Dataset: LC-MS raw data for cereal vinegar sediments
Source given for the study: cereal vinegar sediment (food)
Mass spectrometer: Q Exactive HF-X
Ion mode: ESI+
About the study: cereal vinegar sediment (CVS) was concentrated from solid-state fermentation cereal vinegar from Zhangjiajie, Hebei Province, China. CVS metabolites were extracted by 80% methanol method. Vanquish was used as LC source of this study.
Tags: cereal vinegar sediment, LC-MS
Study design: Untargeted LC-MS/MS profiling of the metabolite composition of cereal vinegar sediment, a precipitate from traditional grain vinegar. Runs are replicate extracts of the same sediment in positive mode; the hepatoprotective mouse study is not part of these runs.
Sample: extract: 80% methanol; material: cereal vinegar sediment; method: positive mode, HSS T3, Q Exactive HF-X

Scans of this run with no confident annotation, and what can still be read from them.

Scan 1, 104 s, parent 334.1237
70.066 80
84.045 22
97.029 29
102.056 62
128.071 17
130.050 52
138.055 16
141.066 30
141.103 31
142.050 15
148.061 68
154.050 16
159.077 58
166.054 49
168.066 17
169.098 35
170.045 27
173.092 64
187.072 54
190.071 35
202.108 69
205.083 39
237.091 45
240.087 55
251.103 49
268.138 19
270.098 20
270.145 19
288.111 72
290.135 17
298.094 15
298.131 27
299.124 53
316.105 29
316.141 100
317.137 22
Likely formula C12H19N3O8 ([M+H]+, ion C12H20N3O8+).
Annotated peaks: 290.135: C11H20N3O6+ loss of CO2; 240.087: C11H14NO5+ loss of CH6N2O3; 205.083: C7H13N2O5+; 202.108: C9H16NO4+; 190.071: C7H12NO5+; 187.072: C7H11N2O4+; 173.092: C7H13N2O3+; 170.045: C7H8NO4+; 169.098: C8H13N2O2+; 168.066: C8H10NO3+; 166.054: C11H6N2+•; 159.077: C6H11N2O3+; 154.050: C7H8NO3+; 148.061: C5H10NO4+; 142.050: C6H8NO3+; 141.103: C7H13N2O+; 141.066: C6H9N2O2+; 138.055: C7H8NO2+; 130.050: C5H8NO3+; 128.071: C6H10NO2+; 102.056: C4H8NO2+; 97.029: C5H5O2+; 84.045: C4H6NO+; 70.066: C4H8N+

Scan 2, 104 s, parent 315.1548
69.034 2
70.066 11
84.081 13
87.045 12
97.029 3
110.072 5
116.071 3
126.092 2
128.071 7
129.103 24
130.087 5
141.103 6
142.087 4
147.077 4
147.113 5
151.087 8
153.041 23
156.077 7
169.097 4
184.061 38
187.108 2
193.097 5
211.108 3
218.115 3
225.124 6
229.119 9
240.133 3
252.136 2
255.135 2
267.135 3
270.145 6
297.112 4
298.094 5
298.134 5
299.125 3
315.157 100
Fragments with one fitting formula: 169.097 C8H13N2O2+, 156.077 C6H10N3O2+, 151.087 C8H11N2O+, 147.113 C6H15N2O2+, 147.077 C5H11N2O3+, 142.087 C7H12NO2+, 141.103 C7H13N2O+, 130.087 C6H12NO2+, 129.103 C6H13N2O+, 128.071 C6H10NO2+, 126.092 C7H12NO+, 116.071 C5H10NO2+, 110.072 C5H8N3+, 97.029 C5H5O2+, 87.045 C4H7O2+, 84.081 C5H10N+, 70.066 C4H8N+, 69.034 C4H5O+. Commonly read as 84.081 (lysine or pipecolate immonium), 70.066 (proline immonium), though other structures fit. No formula scored well. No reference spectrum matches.

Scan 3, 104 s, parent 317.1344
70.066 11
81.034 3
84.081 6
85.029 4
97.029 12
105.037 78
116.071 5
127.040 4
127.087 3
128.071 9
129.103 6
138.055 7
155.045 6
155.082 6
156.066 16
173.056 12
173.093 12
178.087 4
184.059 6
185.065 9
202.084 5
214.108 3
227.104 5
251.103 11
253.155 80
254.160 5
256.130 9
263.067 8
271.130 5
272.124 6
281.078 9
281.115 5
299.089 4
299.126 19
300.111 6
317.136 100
Losses from the precursor: H2O to 299.126. Fragments with one fitting formula: 173.093 C7H13N2O3+, 173.056 C6H9N2O4+, 156.066 C7H10NO3+, 155.082 C7H11N2O2+, 155.045 C6H7N2O3+, 138.055 C7H8NO2+, 129.103 C6H13N2O+, 128.071 C6H10NO2+, 116.071 C5H10NO2+, 97.029 C5H5O2+, 84.081 C5H10N+, 70.066 C4H8N+. No formula scored well. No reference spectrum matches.

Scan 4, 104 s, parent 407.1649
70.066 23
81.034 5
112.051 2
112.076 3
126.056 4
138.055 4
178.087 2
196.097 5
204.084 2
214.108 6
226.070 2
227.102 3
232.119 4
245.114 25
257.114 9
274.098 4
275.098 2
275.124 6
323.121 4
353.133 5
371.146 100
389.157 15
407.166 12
Likely formula C16H26N2O10 ([M+H]+, ion C16H27N2O10+).
Annotated peaks: 407.166: precursor; 389.157: C16H25N2O9+ loss of H2O; 371.146: C16H23N2O8+ loss of 2 H2O; 275.124: C11H19N2O6+; 257.114: C11H17N2O5+; 245.114: C10H17N2O5+; 232.119: C10H18NO5+; 214.108: C10H16NO4+; 196.097: C10H14NO3+; 81.034: C5H5O+; 70.066: C4H8N+

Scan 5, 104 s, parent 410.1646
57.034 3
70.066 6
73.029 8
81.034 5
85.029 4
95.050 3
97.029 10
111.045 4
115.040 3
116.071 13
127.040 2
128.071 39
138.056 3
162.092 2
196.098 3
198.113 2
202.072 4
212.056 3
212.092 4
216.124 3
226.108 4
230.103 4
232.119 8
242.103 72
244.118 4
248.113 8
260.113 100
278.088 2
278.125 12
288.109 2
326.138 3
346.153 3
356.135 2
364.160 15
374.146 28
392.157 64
Likely formula C16H27NO11 ([M+H]+, ion C16H28NO11+).
Annotated peaks: 392.157: C16H26NO10+ loss of H2O; 374.146: C16H24NO9+ loss of 2 H2O; 278.125: C11H20NO7+; 260.113: C11H18NO6+; 244.118: C11H18NO5+; 242.103: C11H16NO5+; 232.119: C10H18NO5+; 230.103: C10H16NO5+; 128.071: C6H10NO2+; 116.071: C5H10NO2+; 111.045: C6H7O2+; 97.029: C5H5O2+; 81.034: C5H5O+; 73.029: C3H5O2+; 70.066: C4H8N+

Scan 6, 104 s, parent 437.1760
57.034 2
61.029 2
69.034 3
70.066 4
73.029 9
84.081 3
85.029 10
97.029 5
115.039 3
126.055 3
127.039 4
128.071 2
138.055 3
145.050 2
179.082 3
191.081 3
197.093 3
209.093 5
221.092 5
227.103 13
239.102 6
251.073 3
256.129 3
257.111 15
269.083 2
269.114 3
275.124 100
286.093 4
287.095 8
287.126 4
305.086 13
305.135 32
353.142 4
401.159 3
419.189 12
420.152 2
Best ion formula, uncertain: C17H29N2O11+.
Annotated peaks: 305.135: C12H21N2O7+; 286.093: C12H16NO7+; 275.124: C11H19N2O6+; 227.103: C10H15N2O4+; 221.092: C11H13N2O3+; 209.093: C10H13N2O3+; 127.039: C6H7O3+; 97.029: C5H5O2+; 85.029: C4H5O2+; 73.029: C3H5O2+

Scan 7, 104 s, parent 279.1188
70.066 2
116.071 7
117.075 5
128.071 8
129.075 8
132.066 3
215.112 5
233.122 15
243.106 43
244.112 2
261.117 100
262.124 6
Best ion formula, uncertain: C10H19N2O7+. The call may need more than this one scan. Much of the strong signal is not assigned to this ion.

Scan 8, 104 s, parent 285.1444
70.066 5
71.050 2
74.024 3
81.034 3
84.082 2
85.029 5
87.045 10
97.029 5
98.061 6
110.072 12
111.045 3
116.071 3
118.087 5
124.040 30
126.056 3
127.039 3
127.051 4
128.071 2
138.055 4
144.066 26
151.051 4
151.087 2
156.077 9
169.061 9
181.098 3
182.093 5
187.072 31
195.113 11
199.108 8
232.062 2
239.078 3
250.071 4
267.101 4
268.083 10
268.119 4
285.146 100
Losses from the precursor: NH3 to 268.119. Candidate ion formulas, none certain: C13H21N2O5+ 0.84. The first would be C13H20N2O5 as [M+H]+. Under C13H21N2O5+: main product ions: 268.119 C13H18NO5+, 199.108 C9H15N2O3+, 195.113 C10H15N2O2+, 187.072 C7H11N2O4+, 181.098 C9H13N2O2+, 169.061 C7H9N2O3+, 151.087 C8H11N2O+, 151.051 C7H7N2O2+, 144.066 C6H10NO3+, 138.055 C7H8NO2+, 128.071 C6H10NO2+, 127.051 C5H7N2O2+, 127.039 C6H7O3+, 126.056 C6H8NO2+, 124.040 C6H6NO2+, 118.087 C5H12NO2+, 116.071 C5H10NO2+, 111.045 C6H7O2+, 98.061 C5H8NO+, 97.029 C5H5O2+, 87.045 C4H7O2+, 85.029 C4H5O2+, 84.082 C5H10N+, 81.034 C5H5O+, 74.024 C2H4NO2+, 71.050 C4H7O+, 70.066 C4H8N+. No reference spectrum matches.

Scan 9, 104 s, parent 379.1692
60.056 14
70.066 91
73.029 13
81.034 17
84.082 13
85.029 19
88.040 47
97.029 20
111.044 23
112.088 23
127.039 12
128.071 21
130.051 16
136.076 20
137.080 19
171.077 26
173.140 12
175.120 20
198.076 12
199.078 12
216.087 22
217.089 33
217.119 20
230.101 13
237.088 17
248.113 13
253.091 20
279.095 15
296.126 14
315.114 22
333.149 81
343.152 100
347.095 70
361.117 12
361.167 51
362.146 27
Fragments with one fitting formula: 173.140 C7H17N4O+, 171.077 C7H11N2O3+, 136.076 C8H10NO+, 130.051 C5H8NO3+, 128.071 C6H10NO2+, 127.039 C6H7O3+, 112.088 C5H10N3+, 111.044 C6H7O2+, 97.029 C5H5O2+, 88.040 C3H6NO2+, 85.029 C4H5O2+, 84.082 C5H10N+, 81.034 C5H5O+, 73.029 C3H5O2+. Commonly read as 136.076 (tyrosine immonium), though other structures fit. No formula scored well. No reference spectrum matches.

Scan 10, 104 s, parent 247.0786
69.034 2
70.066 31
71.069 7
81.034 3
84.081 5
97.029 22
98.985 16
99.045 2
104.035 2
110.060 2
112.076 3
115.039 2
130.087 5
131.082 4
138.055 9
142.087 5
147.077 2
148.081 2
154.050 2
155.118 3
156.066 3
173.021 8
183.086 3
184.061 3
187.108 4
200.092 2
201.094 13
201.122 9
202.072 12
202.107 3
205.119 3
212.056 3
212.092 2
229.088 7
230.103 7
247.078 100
Fragments with one fitting formula: 156.066 C7H10NO3+, 142.087 C7H12NO2+, 138.055 C7H8NO2+, 97.029 C5H5O2+, 81.034 C5H5O+, 69.034 C4H5O+. No formula scored well. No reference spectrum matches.

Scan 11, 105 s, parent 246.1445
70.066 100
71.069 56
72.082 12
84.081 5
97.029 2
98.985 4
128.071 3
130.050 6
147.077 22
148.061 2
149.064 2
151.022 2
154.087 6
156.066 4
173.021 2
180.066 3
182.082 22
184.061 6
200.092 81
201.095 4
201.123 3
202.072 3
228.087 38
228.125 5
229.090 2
Best ion formula, uncertain: C10H20N3O4+.
Annotated peaks: 200.092: C9H14NO4+ loss of CH6N2; 182.082: C9H12NO3+ loss of CH8N2O; 154.087: C8H12NO2+ loss of C2H8N2O2; 147.077: C5H11N2O3+ loss of C5H9NO; 130.050: C5H8NO3+; 84.081: C5H10N+; 72.082: C4H10N+; 70.066: C4H8N+

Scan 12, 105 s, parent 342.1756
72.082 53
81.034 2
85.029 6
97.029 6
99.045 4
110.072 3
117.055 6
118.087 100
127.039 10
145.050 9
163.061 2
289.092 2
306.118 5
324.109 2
Best ion formula, uncertain: C13H28NO9+. The call may need more than this one scan.
Annotated peaks: 145.050: C6H9O4+; 127.039: C6H7O3+; 117.055: C5H9O3+; 97.029: C5H5O2+; 85.029: C4H5O2+

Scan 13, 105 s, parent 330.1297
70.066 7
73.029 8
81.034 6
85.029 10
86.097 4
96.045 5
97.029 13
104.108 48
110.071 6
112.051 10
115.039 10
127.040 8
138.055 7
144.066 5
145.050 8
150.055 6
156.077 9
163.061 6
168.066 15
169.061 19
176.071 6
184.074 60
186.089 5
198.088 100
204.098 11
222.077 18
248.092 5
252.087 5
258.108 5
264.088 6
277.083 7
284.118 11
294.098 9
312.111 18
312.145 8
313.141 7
Losses from the precursor: C5H8O4 to 198.088. Fragments with one fitting formula: 169.061 C7H9N2O3+, 163.061 C6H11O5+, 156.077 C6H10N3O2+, 138.055 C7H8NO2+, 127.040 C6H7O3+, 115.039 C5H7O3+, 112.051 C4H6N3O+, 110.071 C5H8N3+, 104.108 C5H14NO+, 97.029 C5H5O2+, 85.029 C4H5O2+, 81.034 C5H5O+, 73.029 C3H5O2+, 70.066 C4H8N+. Commonly read as 104.108 (choline), though other structures fit. Candidate ion formulas, none certain: C13H20N3O7+ 0.15. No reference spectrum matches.

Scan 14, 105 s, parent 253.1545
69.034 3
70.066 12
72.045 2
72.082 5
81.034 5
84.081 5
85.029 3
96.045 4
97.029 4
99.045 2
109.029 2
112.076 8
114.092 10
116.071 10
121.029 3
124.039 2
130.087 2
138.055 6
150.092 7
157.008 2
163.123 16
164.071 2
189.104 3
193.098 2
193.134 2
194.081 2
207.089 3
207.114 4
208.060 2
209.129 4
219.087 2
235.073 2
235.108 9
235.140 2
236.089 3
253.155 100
Best ion formula, uncertain: C13H21N2O3+. The call may need more than this one scan.
Annotated peaks: 253.155: precursor; 209.129: C11H17N2O2+ loss of C2H4O; 207.114: C11H15N2O2+ loss of C2H6O; 207.089: C11H13NO3+•; 194.081: C10H12NO3+ loss of C3H9N; 193.134: C11H17N2O+ loss of C2H4O2; 193.098: C10H13N2O2+ loss of C3H8O; 189.104: C11H13N2O+ loss of C2H8O2; 164.071: C9H10NO2+ loss of C4H11NO; 163.123: C10H15N2+ loss of C3H6O3; 150.092: C9H12NO+; 138.055: C7H8NO2+; 130.087: C6H12NO2+; 124.039: C6H6NO2+; 121.029: C7H5O2+; 116.071: C5H10NO2+; 114.092: C6H12NO+; 112.076: C6H10NO+; 109.029: C6H5O2+; 99.045: C5H7O2+; 97.029: C5H5O2+; 96.045: C5H6NO+; 85.029: C4H5O2+; 84.081: C5H10N+; 81.034: C5H5O+; 72.082: C4H10N+; 72.045: C3H6NO+; 70.066: C4H8N+; 69.034: C4H5O+

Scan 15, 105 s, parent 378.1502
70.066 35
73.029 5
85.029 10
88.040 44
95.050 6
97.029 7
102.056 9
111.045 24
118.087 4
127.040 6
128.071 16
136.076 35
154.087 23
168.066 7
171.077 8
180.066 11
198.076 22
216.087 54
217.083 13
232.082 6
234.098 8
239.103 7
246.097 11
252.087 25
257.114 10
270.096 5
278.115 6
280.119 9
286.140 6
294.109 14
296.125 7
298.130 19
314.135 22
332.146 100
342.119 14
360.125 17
Best ion formula, uncertain: C14H24N3O9+. Another ion of the same compound would help confirm this.
Annotated peaks: 332.146: C13H22N3O7+ loss of CH2O2; 296.125: C13H18N3O5+ loss of CH6O4; 294.109: C13H16N3O5+ loss of CH8O4; 286.140: C12H20N3O5+ loss of C2H4O4; 278.115: C13H16N3O4+; 257.114: C11H17N2O5+; 252.087: C12H14NO5+; 239.103: C11H15N2O4+; 234.098: C9H16NO6+; 232.082: C9H14NO6+; 217.083: C8H13N2O5+; 216.087: C9H14NO5+; 198.076: C9H12NO4+; 180.066: C9H10NO3+; 171.077: C7H11N2O3+; 168.066: C8H10NO3+; 154.087: C8H12NO2+; 136.076: C8H10NO+; 128.071: C6H10NO2+; 127.040: C6H7O3+; 118.087: C5H12NO2+; 111.045: C6H7O2+; 102.056: C4H8NO2+; 97.029: C5H5O2+; 95.050: C6H7O+; 88.040: C3H6NO2+; 85.029: C4H5O2+; 73.029: C3H5O2+; 70.066: C4H8N+

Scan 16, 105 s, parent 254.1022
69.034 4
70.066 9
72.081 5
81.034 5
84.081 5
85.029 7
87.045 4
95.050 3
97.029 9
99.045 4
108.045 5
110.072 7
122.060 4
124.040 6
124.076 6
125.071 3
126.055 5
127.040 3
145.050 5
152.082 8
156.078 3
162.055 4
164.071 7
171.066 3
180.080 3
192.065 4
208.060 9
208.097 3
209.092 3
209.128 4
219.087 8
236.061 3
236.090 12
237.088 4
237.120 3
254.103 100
Best ion formula, uncertain: C12H16NO5+.
Annotated peaks: 254.103: precursor; 208.097: C11H14NO3+ loss of CH2O2; 171.066: C8H11O4+ loss of C4H5NO; 164.071: C9H10NO2+ loss of C3H6O3; 162.055: C9H8NO2+ loss of C3H8O3; 145.050: C6H9O4+; 127.040: C6H7O3+; 126.055: C6H8NO2+; 124.076: C7H10NO+; 124.040: C6H6NO2+; 122.060: C7H8NO+; 108.045: C6H6NO+; 99.045: C5H7O2+; 97.029: C5H5O2+; 95.050: C6H7O+; 87.045: C4H7O2+; 85.029: C4H5O2+; 84.081: C5H10N+; 81.034: C5H5O+; 72.081: C4H10N+; 70.066: C4H8N+; 69.034: C4H5O+
